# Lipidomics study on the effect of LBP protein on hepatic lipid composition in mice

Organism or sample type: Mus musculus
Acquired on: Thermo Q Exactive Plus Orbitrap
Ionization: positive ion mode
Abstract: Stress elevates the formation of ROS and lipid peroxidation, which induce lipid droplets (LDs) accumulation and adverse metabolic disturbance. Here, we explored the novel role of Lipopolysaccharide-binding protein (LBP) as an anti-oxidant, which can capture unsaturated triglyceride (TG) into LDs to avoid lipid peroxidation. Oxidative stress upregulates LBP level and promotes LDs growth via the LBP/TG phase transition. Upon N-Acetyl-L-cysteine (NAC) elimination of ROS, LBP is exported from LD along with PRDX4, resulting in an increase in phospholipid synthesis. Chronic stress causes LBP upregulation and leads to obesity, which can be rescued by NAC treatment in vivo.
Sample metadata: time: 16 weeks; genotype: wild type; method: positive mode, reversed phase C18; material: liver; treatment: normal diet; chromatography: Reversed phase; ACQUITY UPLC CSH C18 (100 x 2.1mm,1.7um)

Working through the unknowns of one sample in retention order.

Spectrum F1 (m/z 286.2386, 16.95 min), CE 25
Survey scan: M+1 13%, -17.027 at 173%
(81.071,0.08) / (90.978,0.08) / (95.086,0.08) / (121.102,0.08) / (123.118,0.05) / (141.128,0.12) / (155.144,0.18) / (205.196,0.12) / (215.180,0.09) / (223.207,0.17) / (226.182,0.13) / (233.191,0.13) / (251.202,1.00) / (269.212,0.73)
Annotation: C16H32NO3+; most likely C16H28O3 as [M+NH4]+. No structure assigned.

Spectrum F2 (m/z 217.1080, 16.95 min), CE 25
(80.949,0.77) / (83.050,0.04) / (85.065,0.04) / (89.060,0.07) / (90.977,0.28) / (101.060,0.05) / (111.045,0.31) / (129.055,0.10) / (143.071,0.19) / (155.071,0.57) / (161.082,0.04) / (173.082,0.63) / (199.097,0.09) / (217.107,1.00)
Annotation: Small ions: 129.055 C6H9O3+, 111.045 C6H7O2+, 89.060 C4H9O2+, 85.065 C5H9O+, 83.050 C5H7O+. The spectrum may be mixed.

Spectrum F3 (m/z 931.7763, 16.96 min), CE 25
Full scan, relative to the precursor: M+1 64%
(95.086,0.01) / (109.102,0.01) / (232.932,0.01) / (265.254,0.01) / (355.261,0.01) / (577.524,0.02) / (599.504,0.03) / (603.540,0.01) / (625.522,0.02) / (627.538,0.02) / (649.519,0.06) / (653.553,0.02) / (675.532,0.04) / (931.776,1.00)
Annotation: Composition C59H104NaO6+; not identified further. Confidence 0.96.
Peaks: m/z 95.086 C7H11+; m/z 109.102 C8H13+; m/z 265.254 C18H33O+; m/z 577.524 C37H69O4+; m/z 599.504 C37H68NaO4+; m/z 653.553 C41H74NaO4+; m/z 931.776 precursor

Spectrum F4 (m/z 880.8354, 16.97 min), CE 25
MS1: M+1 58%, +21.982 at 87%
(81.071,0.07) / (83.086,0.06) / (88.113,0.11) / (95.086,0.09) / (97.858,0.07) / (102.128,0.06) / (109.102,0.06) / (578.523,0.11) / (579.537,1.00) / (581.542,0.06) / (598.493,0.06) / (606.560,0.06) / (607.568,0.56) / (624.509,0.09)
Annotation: Composition C55H110NO6+; not identified further.

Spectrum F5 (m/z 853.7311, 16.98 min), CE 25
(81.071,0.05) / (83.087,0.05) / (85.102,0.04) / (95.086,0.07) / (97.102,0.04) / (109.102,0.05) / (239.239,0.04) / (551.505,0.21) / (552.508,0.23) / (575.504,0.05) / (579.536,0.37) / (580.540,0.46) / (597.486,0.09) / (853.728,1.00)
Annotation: Small ions: 109.102 C8H13+, 97.102 C7H13+, 95.086 C7H11+, 85.102 C6H13+, 83.087 C6H11+, 81.071 C6H9+. The spectrum may be mixed.

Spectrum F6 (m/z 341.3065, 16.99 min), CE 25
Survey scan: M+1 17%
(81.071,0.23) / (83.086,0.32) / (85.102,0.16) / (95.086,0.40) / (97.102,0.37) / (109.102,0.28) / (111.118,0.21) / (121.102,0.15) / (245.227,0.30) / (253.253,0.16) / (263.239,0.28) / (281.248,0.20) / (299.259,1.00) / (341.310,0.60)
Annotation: C21H41O3+; most likely C21H40O3 as [M+H]+. No structure assigned. Confidence 0.83.
Peaks: m/z 81.071 C6H9+; m/z 83.086 C6H11+; m/z 85.102 C6H13+; m/z 95.086 C7H11+; m/z 97.102 C7H13+; m/z 109.102 C8H13+; m/z 111.118 C8H15+; m/z 121.102 C9H13+; m/z 263.239 C18H31O+ loss of C3H10O2; m/z 341.310 precursor

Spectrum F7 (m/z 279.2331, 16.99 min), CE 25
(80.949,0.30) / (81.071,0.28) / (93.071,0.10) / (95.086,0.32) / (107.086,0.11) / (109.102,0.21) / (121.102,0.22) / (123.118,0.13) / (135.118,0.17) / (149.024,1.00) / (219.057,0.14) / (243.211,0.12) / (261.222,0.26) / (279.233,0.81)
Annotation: Composition C18H31O2+; not identified further. The spectrum may be mixed.

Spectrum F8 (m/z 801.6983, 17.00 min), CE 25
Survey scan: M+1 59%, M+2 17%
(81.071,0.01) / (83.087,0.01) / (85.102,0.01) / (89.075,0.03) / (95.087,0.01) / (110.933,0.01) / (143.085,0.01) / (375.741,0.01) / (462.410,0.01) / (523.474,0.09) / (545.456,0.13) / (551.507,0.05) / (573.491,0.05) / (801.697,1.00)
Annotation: Composition C49H94NaO6+; not identified further. Confidence 0.98.
Peaks: m/z 81.071 C6H9+; m/z 83.087 C6H11+; m/z 85.102 C6H13+; m/z 95.087 C7H11+; m/z 523.474 C31H64NaO4+; m/z 573.491 C35H66NaO4+; m/z 801.697 precursor

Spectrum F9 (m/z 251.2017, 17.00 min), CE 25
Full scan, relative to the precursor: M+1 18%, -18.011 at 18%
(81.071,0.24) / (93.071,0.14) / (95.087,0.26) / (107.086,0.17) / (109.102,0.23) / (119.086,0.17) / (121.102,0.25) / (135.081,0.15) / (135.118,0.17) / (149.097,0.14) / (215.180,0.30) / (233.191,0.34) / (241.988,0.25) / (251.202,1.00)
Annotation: Composition C16H27O2+; not identified further. Confidence 1.00.
Peaks: m/z 81.071 C6H9+; m/z 93.071 C7H9+; m/z 95.087 C7H11+; m/z 107.086 C8H11+; m/z 109.102 C8H13+; m/z 119.086 C9H11+; m/z 121.102 C9H13+; m/z 135.081 C9H11O+; m/z 135.118 C10H15+; m/z 149.097 C10H13O+; m/z 251.202 precursor

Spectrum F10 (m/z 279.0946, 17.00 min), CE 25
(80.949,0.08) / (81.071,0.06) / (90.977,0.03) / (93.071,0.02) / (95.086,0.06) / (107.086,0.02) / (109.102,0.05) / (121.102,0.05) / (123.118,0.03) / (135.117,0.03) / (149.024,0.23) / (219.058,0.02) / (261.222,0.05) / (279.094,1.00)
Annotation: Best ion formula, uncertain: C18H16OP+. The call may need more than this one scan. The spectrum may be mixed.

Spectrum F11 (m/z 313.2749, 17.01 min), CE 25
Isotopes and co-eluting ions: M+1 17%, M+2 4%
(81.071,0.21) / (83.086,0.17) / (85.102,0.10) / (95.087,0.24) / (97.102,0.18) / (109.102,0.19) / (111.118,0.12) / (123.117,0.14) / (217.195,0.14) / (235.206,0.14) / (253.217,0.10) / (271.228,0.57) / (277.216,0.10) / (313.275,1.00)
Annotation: Composition C19H37O3+; not identified further. May be an in-source fragment. Confidence 0.99.
Peaks: m/z 81.071 C6H9+; m/z 83.086 C6H11+; m/z 85.102 C6H13+; m/z 95.087 C7H11+; m/z 97.102 C7H13+; m/z 109.102 C8H13+; m/z 111.118 C8H15+; m/z 123.117 C9H15+; m/z 313.275 precursor

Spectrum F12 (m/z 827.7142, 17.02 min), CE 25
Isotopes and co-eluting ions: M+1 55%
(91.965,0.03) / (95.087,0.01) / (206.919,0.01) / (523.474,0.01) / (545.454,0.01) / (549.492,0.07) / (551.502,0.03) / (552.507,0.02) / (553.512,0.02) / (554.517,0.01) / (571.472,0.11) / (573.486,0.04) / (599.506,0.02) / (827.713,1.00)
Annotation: Composition C51H96NaO6+; not identified further.

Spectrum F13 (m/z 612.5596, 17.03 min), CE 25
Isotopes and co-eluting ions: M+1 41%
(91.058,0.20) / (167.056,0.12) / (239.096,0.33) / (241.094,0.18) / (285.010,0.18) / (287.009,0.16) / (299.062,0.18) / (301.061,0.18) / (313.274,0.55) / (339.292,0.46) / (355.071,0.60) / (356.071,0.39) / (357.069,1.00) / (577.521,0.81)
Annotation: Composition C37H74NO5+; not identified further. Some main peaks are unassigned, so the spectrum may be mixed.

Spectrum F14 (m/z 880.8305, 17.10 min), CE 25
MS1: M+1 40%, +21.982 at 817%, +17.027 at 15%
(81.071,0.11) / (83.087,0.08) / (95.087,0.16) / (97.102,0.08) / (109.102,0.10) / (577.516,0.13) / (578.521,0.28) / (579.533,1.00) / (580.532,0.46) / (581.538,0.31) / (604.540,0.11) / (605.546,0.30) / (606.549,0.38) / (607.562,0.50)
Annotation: Best ion formula, uncertain: C55H108NO6+. The selected precursor is its M+2 isotope peak.

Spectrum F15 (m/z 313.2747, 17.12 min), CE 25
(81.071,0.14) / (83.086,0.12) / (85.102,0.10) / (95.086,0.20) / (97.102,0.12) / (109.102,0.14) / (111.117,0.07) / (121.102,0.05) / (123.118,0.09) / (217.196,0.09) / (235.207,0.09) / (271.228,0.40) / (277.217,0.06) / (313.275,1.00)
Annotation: Composition C19H37O3+; not identified further. May be an in-source fragment. Confidence 0.99.
Peaks: m/z 81.071 C6H9+; m/z 83.086 C6H11+; m/z 85.102 C6H13+; m/z 95.086 C7H11+; m/z 97.102 C7H13+; m/z 109.102 C8H13+; m/z 111.117 C8H15+; m/z 121.102 C9H13+; m/z 123.118 C9H15+; m/z 217.196 C16H25+ loss of C3H12O3; m/z 235.207 C16H27O+ loss of C3H10O2; m/z 313.275 precursor

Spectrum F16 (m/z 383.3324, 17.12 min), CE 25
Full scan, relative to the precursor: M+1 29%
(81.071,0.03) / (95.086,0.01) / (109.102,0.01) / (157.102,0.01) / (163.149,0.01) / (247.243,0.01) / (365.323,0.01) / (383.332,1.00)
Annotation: [M+H]+ of C27H42O; best candidate, uncertain: 3,5-cholestadien-7-one, CC(C)CCCC(C)C1CCC2C3C(=O)C=C4C=CCCC4(C)C3CCC12C. Confidence 0.51.
Peaks: m/z 81.071 C6H9+; m/z 95.086 C7H11+; m/z 109.102 C8H13+; m/z 157.102 C12H13+; m/z 163.149 C12H19+; m/z 365.323 C27H41+ loss of H2O; m/z 383.332 precursor
Candidates, with the chance of each: 51% 3,5-cholestadien-7-one, CC(C)CCCC(C)C1CCC2C3C(=O)C=C4C=CCCC4(C)C3CCC12C as [M+H]+; 13% CC(C)CCCC(C)C1CCC2C3=CC=C4CC(=O)CCC4(C)C3CCC21C as [M+H]+; 4% 7-Oxocholesterol, CC(C)CCCC(C)C1CCC2C3C(=O)C=C4CC(O)CCC4(C)C3CCC12C as [M+H-H2O]+; 4% CC(C)CCCC(C)C1CCC2C3C(C=O)=C4C=CCCC4(C)C3CCC12C as [M+H]+; 28% not listed

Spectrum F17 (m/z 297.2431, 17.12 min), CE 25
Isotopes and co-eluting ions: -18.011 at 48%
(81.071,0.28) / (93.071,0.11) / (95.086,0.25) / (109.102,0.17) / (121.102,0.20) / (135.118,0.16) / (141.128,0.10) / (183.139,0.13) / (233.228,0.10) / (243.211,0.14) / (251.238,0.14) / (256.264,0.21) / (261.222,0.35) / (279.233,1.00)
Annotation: Composition C18H33O3+; not identified further.

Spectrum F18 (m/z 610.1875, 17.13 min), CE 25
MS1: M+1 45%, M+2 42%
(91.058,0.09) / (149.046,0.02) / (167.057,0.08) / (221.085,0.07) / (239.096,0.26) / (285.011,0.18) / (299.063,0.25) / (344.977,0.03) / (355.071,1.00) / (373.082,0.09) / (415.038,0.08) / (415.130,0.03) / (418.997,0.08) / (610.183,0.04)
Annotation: Likely siloxane background ion. Confidence 0.95.

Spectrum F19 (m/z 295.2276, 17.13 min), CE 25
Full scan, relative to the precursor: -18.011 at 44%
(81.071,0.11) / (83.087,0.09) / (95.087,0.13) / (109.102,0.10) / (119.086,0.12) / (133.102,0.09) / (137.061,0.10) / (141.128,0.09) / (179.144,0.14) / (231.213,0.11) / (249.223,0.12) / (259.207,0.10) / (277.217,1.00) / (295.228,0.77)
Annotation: Composition C18H31O3+; not identified further.

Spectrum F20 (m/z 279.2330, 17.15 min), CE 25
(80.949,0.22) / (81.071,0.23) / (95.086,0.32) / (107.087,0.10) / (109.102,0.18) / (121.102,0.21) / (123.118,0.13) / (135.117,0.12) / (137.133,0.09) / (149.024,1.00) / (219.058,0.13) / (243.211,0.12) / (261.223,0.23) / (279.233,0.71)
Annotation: Composition C18H31O2+; not identified further. Likely class: Fatty Acyls. Confidence 1.00. The spectrum may be mixed.
Peaks: m/z 81.071 C6H9+; m/z 95.086 C7H11+; m/z 107.087 C8H11+; m/z 109.102 C8H13+; m/z 121.102 C9H13+; m/z 123.118 C9H15+; m/z 135.117 C10H15+; m/z 137.133 C10H17+; m/z 261.223 C18H29O+ loss of H2O; m/z 279.233 precursor

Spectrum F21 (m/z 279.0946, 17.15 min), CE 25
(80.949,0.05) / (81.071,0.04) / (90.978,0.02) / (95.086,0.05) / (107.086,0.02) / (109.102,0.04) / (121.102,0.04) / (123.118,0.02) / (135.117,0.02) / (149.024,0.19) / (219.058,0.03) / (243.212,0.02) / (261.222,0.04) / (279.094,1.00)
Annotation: Best ion formula, uncertain: C18H16OP+. This scan alone may not settle the call. The spectrum may be mixed.

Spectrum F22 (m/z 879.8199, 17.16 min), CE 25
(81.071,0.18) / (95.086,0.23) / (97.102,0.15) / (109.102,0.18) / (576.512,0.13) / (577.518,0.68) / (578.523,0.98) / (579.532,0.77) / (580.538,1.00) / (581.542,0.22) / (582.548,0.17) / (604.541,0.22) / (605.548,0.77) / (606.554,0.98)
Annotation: Best ion formula, uncertain: C54H107N2O6+. Another ion of the same compound would help confirm this.

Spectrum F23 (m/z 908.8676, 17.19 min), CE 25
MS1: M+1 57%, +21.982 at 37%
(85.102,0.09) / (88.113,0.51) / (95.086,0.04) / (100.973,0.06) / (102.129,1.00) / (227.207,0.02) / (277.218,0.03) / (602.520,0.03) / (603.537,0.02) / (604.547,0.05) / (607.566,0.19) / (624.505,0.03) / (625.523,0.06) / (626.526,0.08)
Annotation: Best ion formula, uncertain: C57H114NO6+. This scan alone may not settle the call. Confidence 0.78.
Peaks: m/z 85.102 C6H13+

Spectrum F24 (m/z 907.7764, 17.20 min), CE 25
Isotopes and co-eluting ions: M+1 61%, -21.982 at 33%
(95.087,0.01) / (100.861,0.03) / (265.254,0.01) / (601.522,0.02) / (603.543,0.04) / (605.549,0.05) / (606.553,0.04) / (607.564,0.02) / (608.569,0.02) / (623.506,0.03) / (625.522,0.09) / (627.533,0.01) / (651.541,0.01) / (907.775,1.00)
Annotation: Best ion formula, uncertain: C57H104NaO6+.

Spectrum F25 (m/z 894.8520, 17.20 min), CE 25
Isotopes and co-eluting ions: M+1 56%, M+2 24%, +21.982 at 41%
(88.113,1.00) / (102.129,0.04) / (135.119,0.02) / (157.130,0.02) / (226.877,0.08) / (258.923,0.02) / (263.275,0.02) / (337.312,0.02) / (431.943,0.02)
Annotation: Best ion formula, uncertain: C56H112NO6+. Confidence 0.87.

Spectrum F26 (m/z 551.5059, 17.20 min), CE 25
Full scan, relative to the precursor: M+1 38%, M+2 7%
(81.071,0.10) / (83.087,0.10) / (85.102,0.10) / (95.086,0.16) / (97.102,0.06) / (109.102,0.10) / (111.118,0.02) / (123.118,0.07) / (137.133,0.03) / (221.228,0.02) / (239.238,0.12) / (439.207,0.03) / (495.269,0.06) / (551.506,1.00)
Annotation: Composition C35H67O4+; not identified further. Confidence 1.00.
Peaks: m/z 81.071 C6H9+; m/z 83.087 C6H11+; m/z 85.102 C6H13+; m/z 95.086 C7H11+; m/z 97.102 C7H13+; m/z 109.102 C8H13+; m/z 111.118 C8H15+; m/z 123.118 C9H15+; m/z 137.133 C10H17+; m/z 221.228 C16H29+; m/z 551.506 precursor

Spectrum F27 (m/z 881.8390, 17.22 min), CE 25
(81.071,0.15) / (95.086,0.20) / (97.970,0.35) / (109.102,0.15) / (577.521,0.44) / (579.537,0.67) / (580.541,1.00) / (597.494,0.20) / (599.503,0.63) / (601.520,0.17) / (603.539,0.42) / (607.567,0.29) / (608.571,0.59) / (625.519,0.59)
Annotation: Composition C55H110NO6+; not identified further. The selected precursor is its M+1 isotope peak. The spectrum may be mixed.

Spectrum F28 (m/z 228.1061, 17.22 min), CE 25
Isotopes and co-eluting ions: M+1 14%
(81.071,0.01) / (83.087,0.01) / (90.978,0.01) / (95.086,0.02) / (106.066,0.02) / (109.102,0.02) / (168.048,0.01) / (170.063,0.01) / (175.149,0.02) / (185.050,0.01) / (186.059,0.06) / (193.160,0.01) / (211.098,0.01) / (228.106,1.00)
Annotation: Losses from the precursor: C3H6 to 186.059. Small ions: 109.102 C8H13+, 106.066 C7H8N+, 95.086 C7H11+, 83.087 C6H11+, 81.071 C6H9+.

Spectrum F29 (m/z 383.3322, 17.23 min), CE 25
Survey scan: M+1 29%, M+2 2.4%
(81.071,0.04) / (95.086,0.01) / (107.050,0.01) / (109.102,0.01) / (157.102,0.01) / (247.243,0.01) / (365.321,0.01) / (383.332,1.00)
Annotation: [M+H]+ of C27H42O; best candidate, uncertain: 3,5-cholestadien-7-one, CC(C)CCCC(C)C1CCC2C3C(=O)C=C4C=CCCC4(C)C3CCC12C. Confidence 0.51.
Peaks: m/z 81.071 C6H9+; m/z 95.086 C7H11+; m/z 107.050 C7H7O+; m/z 109.102 C8H13+; m/z 157.102 C12H13+; m/z 383.332 precursor
Candidates, with the chance of each: 51% 3,5-cholestadien-7-one, CC(C)CCCC(C)C1CCC2C3C(=O)C=C4C=CCCC4(C)C3CCC12C as [M+H]+; 13% CC(C)CCCC(C)C1CCC2C3=CC=C4CC(=O)CCC4(C)C3CCC21C as [M+H]+; 4% 7-Oxocholesterol, CC(C)CCCC(C)C1CCC2C3C(=O)C=C4CC(O)CCC4(C)C3CCC12C as [M+H-H2O]+; 4% CC(C)CCCC(C)C1CCC2C3C(C=O)=C4C=CCCC4(C)C3CCC12C as [M+H]+; 28% not listed
